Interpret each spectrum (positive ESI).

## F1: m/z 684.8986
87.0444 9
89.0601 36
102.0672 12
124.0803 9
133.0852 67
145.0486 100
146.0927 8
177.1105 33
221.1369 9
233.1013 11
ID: Low-mass fragments fit 89.0601 C4H9O2+, 87.0444 C4H7O2+. Often a marker: 89.0601 (polyethylene glycol unit); isomers are possible. No confident formula. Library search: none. tR 4.3 min.

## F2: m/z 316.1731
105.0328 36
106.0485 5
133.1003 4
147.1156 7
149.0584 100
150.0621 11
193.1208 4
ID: [M+NH4]+ of C15H22O6, probably 2-[2-[2-(2-hydroxyethoxy)ethoxy]ethoxy]ethyl benzoate, O=C(OCCOCCOCCOCCO)c1ccccc1. tR 4.5 min.
Structure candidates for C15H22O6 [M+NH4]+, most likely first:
  2-[2-[2-(2-hydroxyethoxy)ethoxy]ethoxy]ethyl benzoate, O=C(OCCOCCOCCOCCO)c1ccccc1 0.77
  something else 0.23
Assigned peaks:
  105.0328: C7H5O+ benzoyl
  133.1003: C10H13+ (C5H13NO6 lost)
  147.1156: C11H15+ (C4H11NO6 lost)
  149.0584: C9H9O2+ (piece *CCOC(=O)c1ccccc1)
  193.1208: C12H17O2+ (C3H9NO4 lost)

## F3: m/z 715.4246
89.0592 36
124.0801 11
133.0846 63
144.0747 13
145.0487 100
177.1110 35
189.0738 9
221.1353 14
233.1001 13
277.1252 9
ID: Low-mass fragments fit 89.0592 C4H9O2+. Often a marker: 89.0592 (polyethylene glycol unit); isomers are possible. No confident formula. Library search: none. tR 4.4 min.

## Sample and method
Source: Homo sapiens
Instrument: maXis
Preparation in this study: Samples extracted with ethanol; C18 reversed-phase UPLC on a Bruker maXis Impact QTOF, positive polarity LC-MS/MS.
This injection: method: C18 RP-UPLC maXis Impact positive mode; material: feces; clinical group: healthy late preterm infant
Keywords: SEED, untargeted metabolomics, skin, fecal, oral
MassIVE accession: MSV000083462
